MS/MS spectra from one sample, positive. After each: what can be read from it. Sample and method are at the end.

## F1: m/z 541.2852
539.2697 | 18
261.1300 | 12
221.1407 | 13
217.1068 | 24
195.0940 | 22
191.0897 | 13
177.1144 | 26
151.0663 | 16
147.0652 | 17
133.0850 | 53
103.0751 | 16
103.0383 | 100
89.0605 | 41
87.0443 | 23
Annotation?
Tentative composition C24H45O13+. Retention 3.6 min.

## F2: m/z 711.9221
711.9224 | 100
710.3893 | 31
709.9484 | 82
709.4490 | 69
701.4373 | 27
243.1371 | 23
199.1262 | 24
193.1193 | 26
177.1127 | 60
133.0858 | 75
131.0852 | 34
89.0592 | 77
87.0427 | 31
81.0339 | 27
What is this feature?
Low-mass fragments fit 131.0852 C10H11+, 89.0592 C4H9O2+, 81.0339 C5H5O+. No confident formula. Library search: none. Retention 3.7 min.

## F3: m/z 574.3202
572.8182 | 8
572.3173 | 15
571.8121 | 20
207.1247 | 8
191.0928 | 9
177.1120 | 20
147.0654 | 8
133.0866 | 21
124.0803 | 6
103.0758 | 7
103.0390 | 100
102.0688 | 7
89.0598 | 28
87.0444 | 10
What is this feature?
Tentative composition C28H48NO11+. The call may need more than this one scan. Retention 3.6 min.

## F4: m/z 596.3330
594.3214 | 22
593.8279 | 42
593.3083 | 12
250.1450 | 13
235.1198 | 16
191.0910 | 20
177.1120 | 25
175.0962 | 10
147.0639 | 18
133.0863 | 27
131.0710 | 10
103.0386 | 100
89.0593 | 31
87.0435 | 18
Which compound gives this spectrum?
Low-mass fragments fit 103.0386 C4H7O3+, 89.0593 C4H9O2+, 87.0435 C4H7O2+. No confident formula. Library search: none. Retention 3.6 min.

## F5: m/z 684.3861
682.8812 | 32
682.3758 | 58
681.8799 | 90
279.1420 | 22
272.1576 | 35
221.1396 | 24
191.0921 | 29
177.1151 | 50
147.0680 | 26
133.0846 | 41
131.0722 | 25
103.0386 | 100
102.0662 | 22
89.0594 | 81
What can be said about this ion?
Low-mass fragments fit 103.0386 C4H7O3+, 89.0594 C4H9O2+. No confident formula. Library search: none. Retention 3.8 min.

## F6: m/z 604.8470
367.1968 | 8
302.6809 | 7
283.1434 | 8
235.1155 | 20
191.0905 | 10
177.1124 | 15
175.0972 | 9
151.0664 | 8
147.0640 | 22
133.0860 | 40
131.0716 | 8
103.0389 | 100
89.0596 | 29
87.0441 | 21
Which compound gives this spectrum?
Low-mass fragments fit 103.0389 C4H7O3+, 89.0596 C4H9O2+, 87.0441 C4H7O2+. No confident formula. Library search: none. Retention 3.6 min.

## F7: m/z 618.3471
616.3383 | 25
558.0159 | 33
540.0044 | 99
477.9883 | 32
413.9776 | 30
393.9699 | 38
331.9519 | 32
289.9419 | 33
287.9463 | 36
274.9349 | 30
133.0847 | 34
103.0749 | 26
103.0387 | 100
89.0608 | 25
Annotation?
Tentative composition C30H52NO12+. Much of the strong signal is not assigned to this ion. Retention 3.7 min.

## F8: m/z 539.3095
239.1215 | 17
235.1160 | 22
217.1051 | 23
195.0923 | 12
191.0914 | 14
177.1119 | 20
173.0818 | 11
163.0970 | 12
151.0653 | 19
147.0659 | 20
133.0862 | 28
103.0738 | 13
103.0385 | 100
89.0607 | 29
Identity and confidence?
Low-mass fragments fit 103.0385 C4H7O3+. No confident formula. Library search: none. Retention 3.5 min.

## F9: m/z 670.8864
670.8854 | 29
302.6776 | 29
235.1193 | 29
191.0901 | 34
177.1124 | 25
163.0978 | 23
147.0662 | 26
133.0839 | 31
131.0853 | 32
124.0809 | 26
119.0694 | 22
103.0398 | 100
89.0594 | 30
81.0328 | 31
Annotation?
Low-mass fragments fit 131.0853 C10H11+, 119.0694 C5H11O3+, 89.0594 C4H9O2+. No confident formula. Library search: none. Retention 3.7 min.

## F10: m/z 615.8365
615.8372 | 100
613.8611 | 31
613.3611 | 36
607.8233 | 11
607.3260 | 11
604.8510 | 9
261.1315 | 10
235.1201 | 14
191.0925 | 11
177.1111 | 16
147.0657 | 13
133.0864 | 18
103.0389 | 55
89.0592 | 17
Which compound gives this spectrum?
Low-mass fragments fit 103.0389 C4H7O3+, 89.0592 C4H9O2+. No confident formula. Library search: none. Retention 3.6 min.

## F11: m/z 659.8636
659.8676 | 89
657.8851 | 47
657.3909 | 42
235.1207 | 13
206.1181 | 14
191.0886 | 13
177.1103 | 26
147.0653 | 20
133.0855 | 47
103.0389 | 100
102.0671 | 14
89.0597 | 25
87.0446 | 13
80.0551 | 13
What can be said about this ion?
Low-mass fragments fit 103.0389 C4H7O3+, 89.0597 C4H9O2+, 87.0446 C4H7O2+. No confident formula. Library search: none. Retention 3.7 min.

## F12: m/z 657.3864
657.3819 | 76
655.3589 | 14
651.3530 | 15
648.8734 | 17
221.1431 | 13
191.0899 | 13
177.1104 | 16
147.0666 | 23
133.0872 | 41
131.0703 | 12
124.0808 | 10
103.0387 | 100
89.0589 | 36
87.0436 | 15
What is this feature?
Low-mass fragments fit 103.0387 C4H7O3+, 89.0589 C4H9O2+, 87.0436 C4H7O2+. No confident formula. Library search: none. Retention 3.7 min.

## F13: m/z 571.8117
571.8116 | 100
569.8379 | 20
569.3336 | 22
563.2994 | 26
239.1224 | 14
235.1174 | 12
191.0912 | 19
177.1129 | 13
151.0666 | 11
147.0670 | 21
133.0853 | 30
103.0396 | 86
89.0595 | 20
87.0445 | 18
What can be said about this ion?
Low-mass fragments fit 103.0396 C4H7O3+, 89.0595 C4H9O2+, 87.0445 C4H7O2+. No confident formula. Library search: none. Retention 3.6 min.

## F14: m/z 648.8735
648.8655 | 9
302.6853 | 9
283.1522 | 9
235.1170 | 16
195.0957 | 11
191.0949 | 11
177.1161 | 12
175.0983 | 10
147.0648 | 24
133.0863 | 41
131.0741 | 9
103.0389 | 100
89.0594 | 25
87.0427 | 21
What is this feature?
Low-mass fragments fit 103.0389 C4H7O3+, 89.0594 C4H9O2+. No confident formula. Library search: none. Retention 3.7 min.

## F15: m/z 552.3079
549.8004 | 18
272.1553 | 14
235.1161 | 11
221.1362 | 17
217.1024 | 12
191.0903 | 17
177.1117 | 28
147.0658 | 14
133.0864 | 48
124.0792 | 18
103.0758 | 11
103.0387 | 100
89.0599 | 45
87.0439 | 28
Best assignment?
Low-mass fragments fit 103.0387 C4H7O3+, 89.0599 C4H9O2+, 87.0439 C4H7O2+. No confident formula. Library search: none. Retention 3.6 min.

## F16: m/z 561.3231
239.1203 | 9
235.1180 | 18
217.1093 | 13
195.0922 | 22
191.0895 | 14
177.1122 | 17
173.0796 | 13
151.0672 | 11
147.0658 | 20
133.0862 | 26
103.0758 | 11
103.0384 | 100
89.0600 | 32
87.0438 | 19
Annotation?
Low-mass fragments fit 103.0384 C4H7O3+, 89.0600 C4H9O2+, 87.0438 C4H7O2+. No confident formula. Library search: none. Retention 3.6 min.

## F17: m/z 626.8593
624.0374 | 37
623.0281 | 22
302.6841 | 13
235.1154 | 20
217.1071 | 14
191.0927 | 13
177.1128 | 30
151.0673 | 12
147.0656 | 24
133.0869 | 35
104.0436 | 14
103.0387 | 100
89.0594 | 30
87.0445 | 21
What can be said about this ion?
Low-mass fragments fit 103.0387 C4H7O3+, 89.0594 C4H9O2+, 87.0445 C4H7O2+. No confident formula. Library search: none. Retention 3.7 min.

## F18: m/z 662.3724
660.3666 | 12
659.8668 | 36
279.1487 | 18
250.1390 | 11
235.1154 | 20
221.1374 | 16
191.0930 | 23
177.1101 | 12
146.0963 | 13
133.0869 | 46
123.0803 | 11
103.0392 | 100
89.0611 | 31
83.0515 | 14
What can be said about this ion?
Low-mass fragments fit 146.0963 C10H12N+, 103.0392 C4H7O3+. No confident formula. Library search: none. Retention 3.7 min.

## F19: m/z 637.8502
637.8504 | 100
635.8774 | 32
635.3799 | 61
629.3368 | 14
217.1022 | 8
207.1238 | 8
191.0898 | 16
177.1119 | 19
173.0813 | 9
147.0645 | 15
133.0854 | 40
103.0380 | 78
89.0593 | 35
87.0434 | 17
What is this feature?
Low-mass fragments fit 103.0380 C4H7O3+, 89.0593 C4H9O2+, 87.0434 C4H7O2+. No confident formula. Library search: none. Retention 3.7 min.

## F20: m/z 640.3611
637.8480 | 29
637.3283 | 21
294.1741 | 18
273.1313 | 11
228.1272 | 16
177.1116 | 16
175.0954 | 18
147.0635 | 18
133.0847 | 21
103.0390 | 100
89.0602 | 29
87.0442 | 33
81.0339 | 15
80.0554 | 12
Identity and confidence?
Low-mass fragments fit 103.0390 C4H7O3+, 89.0602 C4H9O2+, 87.0442 C4H7O2+. No confident formula. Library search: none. Retention 3.7 min.

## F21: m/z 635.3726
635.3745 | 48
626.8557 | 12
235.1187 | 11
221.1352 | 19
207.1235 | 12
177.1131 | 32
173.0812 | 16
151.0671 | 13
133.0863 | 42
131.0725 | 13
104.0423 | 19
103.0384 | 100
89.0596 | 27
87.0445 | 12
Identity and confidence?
Low-mass fragments fit 103.0384 C4H7O3+, 89.0596 C4H9O2+, 87.0445 C4H7O2+. No confident formula. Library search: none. Retention 3.7 min.

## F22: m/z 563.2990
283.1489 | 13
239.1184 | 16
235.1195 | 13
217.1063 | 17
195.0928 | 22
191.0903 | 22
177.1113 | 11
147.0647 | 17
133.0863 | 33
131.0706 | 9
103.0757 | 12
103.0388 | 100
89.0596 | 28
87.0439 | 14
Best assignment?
Low-mass fragments fit 103.0388 C4H7O3+, 89.0596 C4H9O2+, 87.0439 C4H7O2+. No confident formula. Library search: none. Retention 3.6 min.

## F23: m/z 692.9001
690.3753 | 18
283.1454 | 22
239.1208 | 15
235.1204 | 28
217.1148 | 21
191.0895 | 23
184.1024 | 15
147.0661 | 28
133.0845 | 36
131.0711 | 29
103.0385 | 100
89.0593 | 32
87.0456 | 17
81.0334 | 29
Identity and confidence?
Low-mass fragments fit 103.0385 C4H7O3+, 89.0593 C4H9O2+. No confident formula. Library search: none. Retention 3.8 min.

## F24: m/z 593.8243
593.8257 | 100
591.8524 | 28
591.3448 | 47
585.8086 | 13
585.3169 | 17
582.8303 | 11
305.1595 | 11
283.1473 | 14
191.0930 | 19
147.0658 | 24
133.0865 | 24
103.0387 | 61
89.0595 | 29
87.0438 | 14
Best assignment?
Low-mass fragments fit 103.0387 C4H7O3+, 89.0595 C4H9O2+, 87.0438 C4H7O2+. No confident formula. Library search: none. Retention 3.6 min.

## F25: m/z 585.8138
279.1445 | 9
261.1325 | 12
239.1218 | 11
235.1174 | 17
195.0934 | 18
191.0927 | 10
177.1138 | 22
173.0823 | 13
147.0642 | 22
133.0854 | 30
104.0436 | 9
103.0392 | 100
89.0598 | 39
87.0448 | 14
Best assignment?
Low-mass fragments fit 103.0392 C4H7O3+, 89.0598 C4H9O2+, 87.0448 C4H7O2+. No confident formula. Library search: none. Retention 3.6 min.

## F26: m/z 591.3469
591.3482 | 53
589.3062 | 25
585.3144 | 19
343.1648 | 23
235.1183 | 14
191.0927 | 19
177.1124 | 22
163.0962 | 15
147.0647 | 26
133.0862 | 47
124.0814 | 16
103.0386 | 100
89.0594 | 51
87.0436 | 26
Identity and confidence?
Low-mass fragments fit 103.0386 C4H7O3+, 89.0594 C4H9O2+, 87.0436 C4H7O2+. No confident formula. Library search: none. Retention 3.6 min.

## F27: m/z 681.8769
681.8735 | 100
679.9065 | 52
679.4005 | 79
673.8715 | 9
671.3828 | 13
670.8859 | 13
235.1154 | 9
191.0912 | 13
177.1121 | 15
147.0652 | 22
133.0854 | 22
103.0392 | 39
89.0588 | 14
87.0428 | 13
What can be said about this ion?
Low-mass fragments fit 103.0392 C4H7O3+, 89.0588 C4H9O2+. No confident formula. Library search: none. Retention 3.7 min.

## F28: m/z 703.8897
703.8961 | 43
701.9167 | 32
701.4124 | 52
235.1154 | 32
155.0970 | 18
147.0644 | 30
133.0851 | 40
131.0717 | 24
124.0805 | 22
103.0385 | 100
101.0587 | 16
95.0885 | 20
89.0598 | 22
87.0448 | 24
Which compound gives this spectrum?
Low-mass fragments fit 103.0385 C4H7O3+, 89.0598 C4H9O2+, 87.0448 C4H7O2+. No confident formula. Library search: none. Retention 3.8 min.

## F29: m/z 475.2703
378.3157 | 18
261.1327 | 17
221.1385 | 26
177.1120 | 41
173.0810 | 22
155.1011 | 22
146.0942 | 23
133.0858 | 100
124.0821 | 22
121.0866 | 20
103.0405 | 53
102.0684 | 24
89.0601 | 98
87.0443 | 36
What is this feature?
Low-mass fragments fit 121.0866 C5H13O3+, 89.0601 C4H9O2+, 87.0443 C4H7O2+. No confident formula. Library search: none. Retention 3.8 min.

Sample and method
Organism: Homo sapiens
Mass spectrometer: maXis
Study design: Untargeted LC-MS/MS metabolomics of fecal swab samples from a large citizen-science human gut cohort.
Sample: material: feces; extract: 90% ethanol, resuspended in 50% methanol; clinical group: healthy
Project: AmericanGut3K dataset
